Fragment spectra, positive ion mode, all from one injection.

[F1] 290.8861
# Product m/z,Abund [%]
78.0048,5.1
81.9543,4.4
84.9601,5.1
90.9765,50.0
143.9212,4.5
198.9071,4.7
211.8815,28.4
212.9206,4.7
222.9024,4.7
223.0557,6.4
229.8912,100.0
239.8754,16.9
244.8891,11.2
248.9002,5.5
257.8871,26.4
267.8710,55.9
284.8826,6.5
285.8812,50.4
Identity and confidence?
Reads as inorganic or metal-containing ion. Confidence 0.80. RT 14 s.

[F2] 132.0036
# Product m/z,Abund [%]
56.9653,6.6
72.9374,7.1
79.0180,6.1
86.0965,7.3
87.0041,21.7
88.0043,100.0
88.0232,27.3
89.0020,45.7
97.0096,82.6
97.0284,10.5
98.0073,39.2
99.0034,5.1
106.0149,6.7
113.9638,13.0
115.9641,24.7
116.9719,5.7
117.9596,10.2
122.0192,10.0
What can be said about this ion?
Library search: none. Formula: undetermined. RT 364 s.

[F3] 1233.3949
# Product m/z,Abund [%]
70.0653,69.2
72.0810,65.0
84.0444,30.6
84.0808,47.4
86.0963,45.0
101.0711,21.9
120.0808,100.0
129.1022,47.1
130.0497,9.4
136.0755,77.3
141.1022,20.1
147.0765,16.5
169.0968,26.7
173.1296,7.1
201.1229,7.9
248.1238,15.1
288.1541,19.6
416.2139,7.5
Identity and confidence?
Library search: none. Formula: undetermined. RT 422 s.

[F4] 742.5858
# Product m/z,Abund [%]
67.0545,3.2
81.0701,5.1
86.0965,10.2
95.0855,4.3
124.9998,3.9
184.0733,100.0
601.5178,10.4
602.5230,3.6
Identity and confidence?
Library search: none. Formula: undetermined. RT 596 s.

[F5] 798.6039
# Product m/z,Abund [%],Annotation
86.0965,10.9,C5H12N+
124.9998,5.3,C2H6O4P+
184.0732,100.0,C5H15NO4P+
185.0763,11.6,
186.0779,4.1,
What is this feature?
Ion formula probably C45H85NO8P+. Confidence 0.89. RT 620 s.

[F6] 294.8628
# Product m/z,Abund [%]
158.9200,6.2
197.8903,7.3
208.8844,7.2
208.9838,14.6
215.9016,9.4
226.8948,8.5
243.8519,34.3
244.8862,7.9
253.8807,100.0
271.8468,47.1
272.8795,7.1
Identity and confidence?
Reads as inorganic or metal-containing ion. Confidence 0.80. RT 794 s.

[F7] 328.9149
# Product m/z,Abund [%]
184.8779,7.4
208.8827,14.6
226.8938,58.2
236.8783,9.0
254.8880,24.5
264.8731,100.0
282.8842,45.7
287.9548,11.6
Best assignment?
Reads as inorganic or metal-containing ion. Confidence 0.80. RT 864 s.

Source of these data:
Sample origin: Homo sapiens
Mass spectrometer: Q Exactive
Study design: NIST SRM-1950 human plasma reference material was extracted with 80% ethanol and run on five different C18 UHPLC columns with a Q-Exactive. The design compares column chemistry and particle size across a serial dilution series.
Dose: dilution factor 625
Extract: 80% ethanol
Material: serum (NIST SRM 1950)
Method: Kinetex 1.7 um C18
Project: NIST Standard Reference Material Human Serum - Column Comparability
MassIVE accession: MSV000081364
